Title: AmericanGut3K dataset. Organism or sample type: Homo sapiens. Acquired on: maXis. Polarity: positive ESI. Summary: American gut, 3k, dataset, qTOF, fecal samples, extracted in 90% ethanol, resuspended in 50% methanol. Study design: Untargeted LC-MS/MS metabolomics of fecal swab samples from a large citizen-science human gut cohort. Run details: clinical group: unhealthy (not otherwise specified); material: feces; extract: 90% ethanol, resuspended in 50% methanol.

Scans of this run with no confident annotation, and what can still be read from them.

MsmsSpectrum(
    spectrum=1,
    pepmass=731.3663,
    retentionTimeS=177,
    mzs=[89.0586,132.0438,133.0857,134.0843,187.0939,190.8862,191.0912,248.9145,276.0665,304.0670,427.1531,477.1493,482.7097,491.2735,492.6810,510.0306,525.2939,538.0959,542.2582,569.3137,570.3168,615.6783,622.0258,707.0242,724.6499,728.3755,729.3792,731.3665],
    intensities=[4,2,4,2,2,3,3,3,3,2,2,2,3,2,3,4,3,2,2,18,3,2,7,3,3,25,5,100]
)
Tentative composition C30H60NaO18+. Another ion of the same compound would help confirm this.

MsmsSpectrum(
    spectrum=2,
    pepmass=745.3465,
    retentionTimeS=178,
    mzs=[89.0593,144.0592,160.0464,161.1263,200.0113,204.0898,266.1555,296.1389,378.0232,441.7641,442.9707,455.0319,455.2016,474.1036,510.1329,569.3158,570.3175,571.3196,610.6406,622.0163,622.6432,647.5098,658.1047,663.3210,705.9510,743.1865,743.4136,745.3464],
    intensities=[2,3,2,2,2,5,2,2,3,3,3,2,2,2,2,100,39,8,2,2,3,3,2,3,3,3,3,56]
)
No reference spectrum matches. Formula: undetermined. Neutral losses: C6H8O6 to 569.3158.

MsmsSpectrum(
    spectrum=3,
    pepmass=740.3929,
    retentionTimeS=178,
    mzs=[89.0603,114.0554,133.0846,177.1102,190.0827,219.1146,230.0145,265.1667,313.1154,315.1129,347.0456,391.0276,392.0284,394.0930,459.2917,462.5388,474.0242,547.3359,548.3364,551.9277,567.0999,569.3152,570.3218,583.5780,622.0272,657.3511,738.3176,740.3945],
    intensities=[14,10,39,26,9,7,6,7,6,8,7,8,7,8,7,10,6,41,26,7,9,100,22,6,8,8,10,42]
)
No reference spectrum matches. Formula: undetermined. Fragments with one fitting formula: 114.0554 C5H8NO2+, 89.0603 C4H9O2+.

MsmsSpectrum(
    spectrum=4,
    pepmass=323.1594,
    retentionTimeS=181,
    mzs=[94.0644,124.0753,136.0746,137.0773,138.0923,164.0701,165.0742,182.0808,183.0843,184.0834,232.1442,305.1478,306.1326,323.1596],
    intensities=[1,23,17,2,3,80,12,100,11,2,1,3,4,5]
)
Tentative composition C16H23N2O5+. Estimated probability 0.51.
Assigned peaks: m/z 124.0753 C7H10NO+ (loss of C9H13NO4); m/z 136.0746 C8H10NO+ (loss of C8H13NO4); m/z 164.0701 C9H10NO2+ (loss of C7H13NO3); m/z 182.0808 C9H12NO3+ (loss of C7H11NO2); m/z 306.1326 C16H20NO5+ (loss of NH3); m/z 323.1596 C16H23N2O5+ (precursor)

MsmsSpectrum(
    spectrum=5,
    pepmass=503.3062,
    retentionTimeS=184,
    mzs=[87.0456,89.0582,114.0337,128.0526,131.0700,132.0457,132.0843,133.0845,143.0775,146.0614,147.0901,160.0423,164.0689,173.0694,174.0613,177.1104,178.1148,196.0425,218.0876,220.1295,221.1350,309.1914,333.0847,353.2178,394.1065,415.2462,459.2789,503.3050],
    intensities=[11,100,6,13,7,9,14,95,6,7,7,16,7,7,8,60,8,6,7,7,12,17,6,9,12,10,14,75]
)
The ion is C22H47O12+. This scan alone may not settle the call.

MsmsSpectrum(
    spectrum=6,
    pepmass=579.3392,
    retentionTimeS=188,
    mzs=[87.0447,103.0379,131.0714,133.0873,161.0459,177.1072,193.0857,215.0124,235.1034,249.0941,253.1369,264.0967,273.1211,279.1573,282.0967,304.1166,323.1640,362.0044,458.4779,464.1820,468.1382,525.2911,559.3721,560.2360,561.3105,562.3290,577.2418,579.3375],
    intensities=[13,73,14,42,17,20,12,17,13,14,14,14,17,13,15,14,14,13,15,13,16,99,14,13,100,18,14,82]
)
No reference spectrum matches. Formula: undetermined. Fragments with one fitting formula: 103.0379 C4H7O3+, 87.0447 C4H7O2+.

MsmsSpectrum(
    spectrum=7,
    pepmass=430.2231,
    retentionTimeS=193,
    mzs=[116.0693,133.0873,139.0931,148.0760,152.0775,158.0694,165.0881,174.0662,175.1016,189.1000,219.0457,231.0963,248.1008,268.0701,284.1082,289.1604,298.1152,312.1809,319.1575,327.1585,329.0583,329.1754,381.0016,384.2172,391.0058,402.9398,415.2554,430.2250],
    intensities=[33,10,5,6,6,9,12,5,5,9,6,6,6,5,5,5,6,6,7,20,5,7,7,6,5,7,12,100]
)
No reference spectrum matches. Formula: undetermined. Neutral losses: CH2O2 to 384.2172. Fragments with one fitting formula: 116.0693 C5H10NO2+.

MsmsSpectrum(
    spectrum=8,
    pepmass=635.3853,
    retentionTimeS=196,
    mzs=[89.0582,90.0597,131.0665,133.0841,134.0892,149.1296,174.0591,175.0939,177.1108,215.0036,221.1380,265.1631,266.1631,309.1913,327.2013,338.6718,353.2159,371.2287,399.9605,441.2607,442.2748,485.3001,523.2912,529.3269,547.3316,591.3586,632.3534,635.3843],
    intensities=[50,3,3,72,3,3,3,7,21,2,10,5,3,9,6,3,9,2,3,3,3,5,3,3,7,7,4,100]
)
The ion is C28H59O15+. This scan alone may not settle the call.

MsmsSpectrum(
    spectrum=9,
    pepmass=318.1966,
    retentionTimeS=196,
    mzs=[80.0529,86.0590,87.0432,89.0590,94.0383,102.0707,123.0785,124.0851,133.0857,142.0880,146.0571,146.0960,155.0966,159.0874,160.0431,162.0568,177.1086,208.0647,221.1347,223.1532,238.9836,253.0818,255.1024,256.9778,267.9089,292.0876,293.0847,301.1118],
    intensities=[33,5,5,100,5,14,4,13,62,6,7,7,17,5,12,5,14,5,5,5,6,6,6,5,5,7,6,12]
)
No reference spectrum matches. Formula: undetermined. Fragments with one fitting formula: 146.0960 C10H12N+, 89.0590 C4H9O2+. Commonly read as 89.0590 (polyethylene glycol unit), though other structures fit.

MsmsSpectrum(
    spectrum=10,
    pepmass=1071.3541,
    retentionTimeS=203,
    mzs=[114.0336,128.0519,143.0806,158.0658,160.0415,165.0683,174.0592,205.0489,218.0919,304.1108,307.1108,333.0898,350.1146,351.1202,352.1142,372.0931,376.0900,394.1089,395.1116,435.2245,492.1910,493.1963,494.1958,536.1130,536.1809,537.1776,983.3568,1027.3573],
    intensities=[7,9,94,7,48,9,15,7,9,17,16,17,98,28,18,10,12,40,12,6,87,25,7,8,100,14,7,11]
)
Tentative composition C46H59N10O16S2+. Estimated probability 0.87.
Assigned peaks: m/z 128.0519 C6H10NS+; m/z 143.0806 C6H11N2O2+; m/z 160.0415 C6H10NO2S+; m/z 165.0683 C5H13N2O2S+; m/z 1027.3573 C45H59N10O14S2+ (loss of CO2)

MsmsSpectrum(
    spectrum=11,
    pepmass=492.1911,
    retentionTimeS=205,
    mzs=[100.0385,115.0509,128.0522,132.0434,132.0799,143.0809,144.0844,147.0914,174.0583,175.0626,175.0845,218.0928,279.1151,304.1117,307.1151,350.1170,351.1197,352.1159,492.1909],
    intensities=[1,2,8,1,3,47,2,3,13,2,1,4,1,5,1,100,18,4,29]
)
[M+H]+ of C22H29N5O6S, probably CCN1CCN(C(=O)NC(C(=O)NCC2NC(C(=O)O)C(C)(C)S2)c2ccccc2)C(=O)C1=O. Class: Carboxylic acids and derivatives. Estimated probability 0.77.
Assigned peaks: m/z 128.0522 C6H10NS+; m/z 143.0809 C6H11N2O2+; m/z 174.0583 C7H12NO2S+; m/z 218.0928 C11H12N3O2+; m/z 304.1117 C15H18N3O2S+ (loss of C7H12N2O4); m/z 350.1170 C16H20N3O4S+ (loss of C6H10N2O2); m/z 352.1159 C20H18NO5+ (loss of C2H12N4OS); m/z 492.1909 C22H30N5O6S+ (precursor)
Possible structures for C22H29N5O6S [M+H]+ (probability): CCN1CCN(C(=O)NC(C(=O)NCC2NC(C(=O)O)C(C)(C)S2)c2ccccc2)C(=O)C1=O 77%; other 23%

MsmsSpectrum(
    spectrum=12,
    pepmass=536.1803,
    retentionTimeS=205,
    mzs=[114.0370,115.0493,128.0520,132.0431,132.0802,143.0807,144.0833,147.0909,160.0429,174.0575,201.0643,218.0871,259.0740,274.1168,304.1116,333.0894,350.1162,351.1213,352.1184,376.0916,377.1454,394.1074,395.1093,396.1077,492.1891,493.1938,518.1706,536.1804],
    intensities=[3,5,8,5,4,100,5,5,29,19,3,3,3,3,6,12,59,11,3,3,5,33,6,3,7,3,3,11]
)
[M+H]+ of C23H29N5O8S; probably CCN1CCN(C(=O)NC(C(=O)NC(C(=O)O)C2NC(C(=O)O)C(C)(C)S2)c2ccccc2)C(=O)C1=O or a near isomer. Class: Carboxylic acids and derivatives. Estimated probability 0.75.
Assigned peaks: m/z 115.0493 C4H7N2O2+; m/z 128.0520 C6H10NS+; m/z 143.0807 C6H11N2O2+; m/z 147.0909 C9H11N2+; m/z 160.0429 C6H10NO2S+; m/z 174.0575 C7H12NO2S+; m/z 333.0894 C16H17N2O4S+; m/z 350.1162 C16H20N3O4S+ (loss of C7H10N2O4); m/z 377.1454 C17H21N4O6+ (loss of C6H9NO2S); m/z 492.1891 C22H30N5O6S+ (loss of CO2); m/z 536.1804 C23H30N5O8S+ (precursor)
Possible structures for C23H29N5O8S [M+H]+ (probability): CCN1CCN(C(=O)NC(C(=O)NC(C(=O)O)C2NC(C(=O)O)C(C)(C)S2)c2ccccc2)C(=O)C1=O 75%; other 25%

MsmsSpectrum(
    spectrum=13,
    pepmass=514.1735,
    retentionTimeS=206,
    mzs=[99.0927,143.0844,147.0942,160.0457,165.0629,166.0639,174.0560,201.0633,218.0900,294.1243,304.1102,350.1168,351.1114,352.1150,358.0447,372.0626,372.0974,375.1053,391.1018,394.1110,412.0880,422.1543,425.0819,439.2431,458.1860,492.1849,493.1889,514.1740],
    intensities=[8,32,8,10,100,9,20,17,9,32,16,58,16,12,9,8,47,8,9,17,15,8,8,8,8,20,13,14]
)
Tentative composition C22H29N5NaO6S+. Class: Carboxylic acids and derivatives. Estimated probability 0.59.
Assigned peaks: m/z 143.0844 C11H11+; m/z 147.0942 C6H15N2S+; m/z 165.0629 C6H10N2NaO2+; m/z 174.0560 C5H13NNaO2S+; m/z 201.0633 C9H10N2NaO2+; m/z 218.0900 C9H13N3NaO2+; m/z 358.0447 C14H13N3NaO5S+ (loss of C8H16N2O); m/z 514.1740 C22H29N5NaO6S+ (precursor)
Possible structures for C22H29N5O6S [M+Na]+ (probability): CCN1CCN(C(=O)NC(C(=O)NCC2NC(C(=O)O)C(C)(C)S2)c2ccccc2)C(=O)C1=O 38%; CCN1CCN(C(=O)NC(C(=O)NC(C(=O)O)C2NCC(C)(C)S2)c2ccccc2)C(=O)C1=O (in silico) 4%; other 58%

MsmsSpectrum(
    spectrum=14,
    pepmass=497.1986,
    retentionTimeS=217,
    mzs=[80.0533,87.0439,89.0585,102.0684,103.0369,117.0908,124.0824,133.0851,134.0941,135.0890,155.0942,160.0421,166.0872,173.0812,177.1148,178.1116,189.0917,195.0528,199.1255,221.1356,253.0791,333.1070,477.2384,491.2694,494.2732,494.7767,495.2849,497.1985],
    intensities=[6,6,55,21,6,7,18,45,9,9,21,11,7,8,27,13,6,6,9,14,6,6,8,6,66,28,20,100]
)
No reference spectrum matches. Formula: undetermined. Fragments with one fitting formula: 89.0585 C4H9O2+, 87.0439 C4H7O2+. Commonly read as 89.0585 (polyethylene glycol unit), though other structures fit.

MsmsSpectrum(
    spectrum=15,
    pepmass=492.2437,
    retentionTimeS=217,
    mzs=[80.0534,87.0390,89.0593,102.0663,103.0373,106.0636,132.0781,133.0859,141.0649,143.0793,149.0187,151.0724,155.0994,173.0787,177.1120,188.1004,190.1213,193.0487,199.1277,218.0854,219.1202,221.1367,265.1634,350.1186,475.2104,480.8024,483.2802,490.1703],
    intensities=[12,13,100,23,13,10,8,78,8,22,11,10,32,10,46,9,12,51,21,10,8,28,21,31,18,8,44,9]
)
Tentative composition C22H38NO11+. Estimated probability 0.56.
Assigned peaks: m/z 89.0593 C4H9O2+; m/z 133.0859 C6H13O3+; m/z 177.1120 C8H17O4+; m/z 190.1213 C12H16NO+; m/z 193.0487 C10H9O4+; m/z 221.1367 C10H21O5+; m/z 265.1634 C12H25O6+; m/z 350.1186 C14H22O10+•
Possible structures for C22H34O11 [M+NH4]+ (probability): O=C(O)c1ccccc1C(=O)OCCOCCOCCOCCOCCOCCOCCO (in silico) 12%; other 88%

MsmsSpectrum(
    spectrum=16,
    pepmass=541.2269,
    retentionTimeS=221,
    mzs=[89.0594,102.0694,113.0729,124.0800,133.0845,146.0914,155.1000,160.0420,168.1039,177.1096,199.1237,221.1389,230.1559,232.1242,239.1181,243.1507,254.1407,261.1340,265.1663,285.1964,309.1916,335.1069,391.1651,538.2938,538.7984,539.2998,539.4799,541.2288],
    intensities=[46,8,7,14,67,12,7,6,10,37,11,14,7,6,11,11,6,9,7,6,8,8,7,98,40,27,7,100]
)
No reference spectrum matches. Formula: undetermined. Fragments with one fitting formula: 146.0914 C5H12N3O2+, 89.0594 C4H9O2+. Commonly read as 89.0594 (polyethylene glycol unit), though other structures fit.

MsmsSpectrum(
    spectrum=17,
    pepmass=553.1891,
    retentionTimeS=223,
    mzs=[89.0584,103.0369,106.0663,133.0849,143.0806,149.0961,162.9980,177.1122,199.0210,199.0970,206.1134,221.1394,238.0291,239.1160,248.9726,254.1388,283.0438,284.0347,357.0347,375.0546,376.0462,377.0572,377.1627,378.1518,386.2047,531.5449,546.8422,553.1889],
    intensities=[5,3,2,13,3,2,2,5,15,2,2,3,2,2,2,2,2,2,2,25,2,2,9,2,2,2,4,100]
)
Tentative composition C24H34NaO13+. Estimated probability 0.83.
Assigned peaks: m/z 133.0849 C6H13O3+; m/z 149.0961 C10H13O+; m/z 177.1122 C8H17O4+; m/z 199.0210 C6H8NaO6+; m/z 199.0970 C10H15O4+; m/z 248.9726 C3H5O13+; m/z 283.0438 C12H11O8+; m/z 377.1627 C13H29O12+ (loss of C11H5NaO); m/z 553.1889 C24H34NaO13+ (precursor)

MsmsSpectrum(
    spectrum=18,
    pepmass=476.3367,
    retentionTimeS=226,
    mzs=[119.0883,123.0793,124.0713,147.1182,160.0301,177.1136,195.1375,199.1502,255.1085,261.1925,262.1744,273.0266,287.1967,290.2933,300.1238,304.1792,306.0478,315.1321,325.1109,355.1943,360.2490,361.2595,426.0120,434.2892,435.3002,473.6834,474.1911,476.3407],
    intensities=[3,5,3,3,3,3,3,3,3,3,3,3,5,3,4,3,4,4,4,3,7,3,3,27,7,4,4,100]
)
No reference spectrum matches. Formula: undetermined. Neutral losses: C3H6 to 434.2892.

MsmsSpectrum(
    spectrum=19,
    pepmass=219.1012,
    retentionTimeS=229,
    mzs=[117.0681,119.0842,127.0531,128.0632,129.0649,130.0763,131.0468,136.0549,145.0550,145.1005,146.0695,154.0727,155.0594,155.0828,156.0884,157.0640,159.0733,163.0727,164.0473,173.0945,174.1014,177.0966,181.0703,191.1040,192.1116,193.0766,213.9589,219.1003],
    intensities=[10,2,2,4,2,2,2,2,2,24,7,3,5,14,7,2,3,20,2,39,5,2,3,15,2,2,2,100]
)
The ion is C13H15O3+. This scan alone may not settle the call.
